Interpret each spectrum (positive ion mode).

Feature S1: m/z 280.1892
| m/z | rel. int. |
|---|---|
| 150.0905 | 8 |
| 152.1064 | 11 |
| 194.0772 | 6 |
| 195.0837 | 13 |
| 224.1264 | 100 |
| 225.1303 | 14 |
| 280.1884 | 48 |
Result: Composition C16H26NO3+; not identified further. A better scan would help confirm this. Retention 6.0 min.

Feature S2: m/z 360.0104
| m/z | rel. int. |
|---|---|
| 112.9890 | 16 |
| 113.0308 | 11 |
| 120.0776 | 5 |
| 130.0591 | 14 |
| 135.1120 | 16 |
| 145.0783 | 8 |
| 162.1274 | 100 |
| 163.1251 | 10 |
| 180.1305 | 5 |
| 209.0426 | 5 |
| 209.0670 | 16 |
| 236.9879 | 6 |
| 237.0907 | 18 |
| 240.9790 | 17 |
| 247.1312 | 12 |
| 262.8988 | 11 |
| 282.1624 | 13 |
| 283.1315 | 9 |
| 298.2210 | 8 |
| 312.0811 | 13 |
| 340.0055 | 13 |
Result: Mass differences fit HF to 340.0055. Fragments with one fitting formula: 135.1120 C5H15N2O2+. No formula scored well. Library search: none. Retention 4.8 min.

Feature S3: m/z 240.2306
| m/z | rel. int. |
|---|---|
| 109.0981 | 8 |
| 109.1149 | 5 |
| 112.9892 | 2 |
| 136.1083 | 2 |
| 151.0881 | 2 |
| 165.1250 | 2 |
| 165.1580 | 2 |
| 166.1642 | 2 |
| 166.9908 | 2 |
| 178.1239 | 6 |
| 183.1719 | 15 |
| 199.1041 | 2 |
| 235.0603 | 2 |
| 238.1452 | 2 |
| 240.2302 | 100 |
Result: Ion formula probably C15H30NO+. Possibly formed in the source. Retention 4.9 min.

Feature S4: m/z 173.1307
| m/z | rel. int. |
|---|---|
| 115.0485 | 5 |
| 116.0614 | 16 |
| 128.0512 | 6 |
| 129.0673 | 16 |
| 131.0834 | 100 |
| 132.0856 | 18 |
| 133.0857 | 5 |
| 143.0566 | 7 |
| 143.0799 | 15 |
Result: Ion formula probably C13H17+. A better scan would help confirm this. Much of the strong signal is not assigned to this ion. Retention 6.6 min.

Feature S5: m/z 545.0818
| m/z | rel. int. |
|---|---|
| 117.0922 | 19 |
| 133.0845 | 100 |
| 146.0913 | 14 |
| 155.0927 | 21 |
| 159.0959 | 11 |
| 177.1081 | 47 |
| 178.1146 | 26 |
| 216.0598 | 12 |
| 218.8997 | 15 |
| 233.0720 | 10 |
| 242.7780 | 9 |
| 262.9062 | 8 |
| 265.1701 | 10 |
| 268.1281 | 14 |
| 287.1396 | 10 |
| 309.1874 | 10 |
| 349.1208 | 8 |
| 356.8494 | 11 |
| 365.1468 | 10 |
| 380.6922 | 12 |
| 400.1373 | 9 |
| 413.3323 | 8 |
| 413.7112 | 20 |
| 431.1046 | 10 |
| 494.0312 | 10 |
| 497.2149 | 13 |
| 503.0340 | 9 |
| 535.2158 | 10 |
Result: Fragments with one fitting formula: 146.0913 C5H12N3O2+, 117.0922 C6H13O2+. No formula scored well. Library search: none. Retention 4.3 min.

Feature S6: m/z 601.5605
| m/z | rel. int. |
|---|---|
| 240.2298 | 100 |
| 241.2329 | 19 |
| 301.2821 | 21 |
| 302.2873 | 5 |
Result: Ion formula probably C34H73N4O4+. Retention 5.0 min.
Structure candidates for C17H36N2O2 [2M+H]+, most likely first: lauramidopropyl dimethylamine oxide, CCCCCCCCCCCC(=O)NCCC[N+](C)(C)[O-] (30%); not listed (70%)

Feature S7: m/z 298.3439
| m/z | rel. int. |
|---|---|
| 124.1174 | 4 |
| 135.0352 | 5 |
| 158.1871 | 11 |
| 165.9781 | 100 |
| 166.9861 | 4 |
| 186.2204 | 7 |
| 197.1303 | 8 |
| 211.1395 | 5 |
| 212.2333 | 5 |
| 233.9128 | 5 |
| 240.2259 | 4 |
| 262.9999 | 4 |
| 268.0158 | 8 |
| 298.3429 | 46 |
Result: Ion formula probably C20H44N+. A better scan would help confirm this. Much of the strong signal is not assigned to this ion. Retention 6.4 min.

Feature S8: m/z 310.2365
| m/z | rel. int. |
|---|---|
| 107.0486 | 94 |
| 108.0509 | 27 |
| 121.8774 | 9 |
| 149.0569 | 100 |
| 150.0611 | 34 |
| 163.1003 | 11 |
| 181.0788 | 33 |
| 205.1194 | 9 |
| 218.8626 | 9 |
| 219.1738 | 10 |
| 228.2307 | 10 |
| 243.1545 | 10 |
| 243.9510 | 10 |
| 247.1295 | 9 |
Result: Ion formula probably C18H32NO3+. Much of the strong signal is not assigned to this ion. Retention 6.6 min.

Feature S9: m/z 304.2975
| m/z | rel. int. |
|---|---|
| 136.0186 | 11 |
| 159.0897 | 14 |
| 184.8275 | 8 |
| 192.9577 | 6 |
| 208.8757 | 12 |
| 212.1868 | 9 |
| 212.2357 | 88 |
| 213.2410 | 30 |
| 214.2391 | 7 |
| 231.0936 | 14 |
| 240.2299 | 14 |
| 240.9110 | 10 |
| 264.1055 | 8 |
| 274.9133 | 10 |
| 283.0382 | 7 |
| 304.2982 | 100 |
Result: Ion formula probably C21H38N+. A better scan would help confirm this. Retention 5.9 min.

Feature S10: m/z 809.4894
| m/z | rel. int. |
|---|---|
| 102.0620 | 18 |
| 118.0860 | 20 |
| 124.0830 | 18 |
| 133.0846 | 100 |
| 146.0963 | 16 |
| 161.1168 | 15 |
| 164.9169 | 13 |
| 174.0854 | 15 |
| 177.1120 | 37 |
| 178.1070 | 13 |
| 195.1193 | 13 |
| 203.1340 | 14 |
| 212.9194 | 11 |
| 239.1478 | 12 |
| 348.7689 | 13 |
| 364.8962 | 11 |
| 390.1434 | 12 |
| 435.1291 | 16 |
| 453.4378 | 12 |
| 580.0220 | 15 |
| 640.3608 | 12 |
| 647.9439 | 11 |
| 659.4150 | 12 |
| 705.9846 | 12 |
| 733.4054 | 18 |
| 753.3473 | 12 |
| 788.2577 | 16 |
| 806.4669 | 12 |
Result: Fragments with one fitting formula: 146.0963 C10H12N+, 118.0860 C5H12NO2+. No formula scored well. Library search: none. Retention 4.6 min.

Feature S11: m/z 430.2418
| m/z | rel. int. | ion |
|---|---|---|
| 113.0607 | 4 | C6H9O2+ |
| 115.0358 | 11 |  |
| 133.0924 | 5 |  |
| 159.0635 | 29 |  |
| 216.1218 | 100 | C10H18NO4+ |
| 217.1220 | 9 | C14H17O2+ |
| 242.1406 | 4 | C12H20NO4+ loss of C9H16O4 |
| 243.1456 | 4 |  |
Result: Ion formula probably C21H36NO8+. A better scan would help confirm this. Retention 3.3 min.

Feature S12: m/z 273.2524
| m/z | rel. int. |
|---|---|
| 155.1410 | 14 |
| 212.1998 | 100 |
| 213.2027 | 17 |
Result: Tentative formulas, best first: C15H33N2O2+ (39% of fragment height). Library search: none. Retention 4.4 min.

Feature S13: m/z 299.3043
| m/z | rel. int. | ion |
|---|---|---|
| 240.2312 | 6 | C15H30NO+ loss of C3H9N |
| 268.2625 | 100 | C17H34NO+ loss of CH5N |
| 269.2624 | 18 |  |
| 282.2782 | 10 | C18H36NO+ loss of NH3 |
| 283.2838 | 4 |  |
Result: C18H39N2O+; most likely C18H38N2O as [M+H]+. No structure assigned. A better scan would help confirm this. Retention 5.5 min.

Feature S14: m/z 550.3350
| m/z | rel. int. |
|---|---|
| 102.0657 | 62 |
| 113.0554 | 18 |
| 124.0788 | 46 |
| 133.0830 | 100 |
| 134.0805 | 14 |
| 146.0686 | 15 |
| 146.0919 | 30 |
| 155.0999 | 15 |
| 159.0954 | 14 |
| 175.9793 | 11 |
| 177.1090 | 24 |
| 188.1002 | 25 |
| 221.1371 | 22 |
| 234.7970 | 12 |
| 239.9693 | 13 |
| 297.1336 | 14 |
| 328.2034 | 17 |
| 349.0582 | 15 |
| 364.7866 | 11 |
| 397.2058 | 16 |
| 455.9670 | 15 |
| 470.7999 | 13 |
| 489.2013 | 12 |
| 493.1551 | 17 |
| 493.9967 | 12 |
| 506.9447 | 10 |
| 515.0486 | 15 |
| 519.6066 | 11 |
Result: Fragments with one fitting formula: 134.0805 C5H12NO3+, 102.0657 C3H8N3O+. No formula scored well. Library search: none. Retention 4.1 min.

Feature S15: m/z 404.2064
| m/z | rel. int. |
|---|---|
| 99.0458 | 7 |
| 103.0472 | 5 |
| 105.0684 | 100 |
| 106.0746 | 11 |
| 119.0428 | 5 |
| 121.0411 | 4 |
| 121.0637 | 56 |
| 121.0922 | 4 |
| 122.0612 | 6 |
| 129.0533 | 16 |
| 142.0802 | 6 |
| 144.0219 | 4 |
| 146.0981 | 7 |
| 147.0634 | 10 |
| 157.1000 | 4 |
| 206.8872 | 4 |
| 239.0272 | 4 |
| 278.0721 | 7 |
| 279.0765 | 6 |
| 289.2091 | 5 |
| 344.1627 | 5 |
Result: Ion formula probably C22H30NO6+. This ion alone may not settle the call. Retention 5.0 min.

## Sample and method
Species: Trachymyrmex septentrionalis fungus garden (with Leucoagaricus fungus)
MS platform: maXis
Setting: North Carolina (colony collection site)
Material: fungus garden
Latitude and longitude as deposited: 34.39 N, 79.00 W
Method: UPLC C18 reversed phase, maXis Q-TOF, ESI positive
Health: healthy
Extract: dichloromethane-methanol 2:1
Data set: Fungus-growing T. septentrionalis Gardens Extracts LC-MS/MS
Keywords: Trachymyrmex septentrionalis
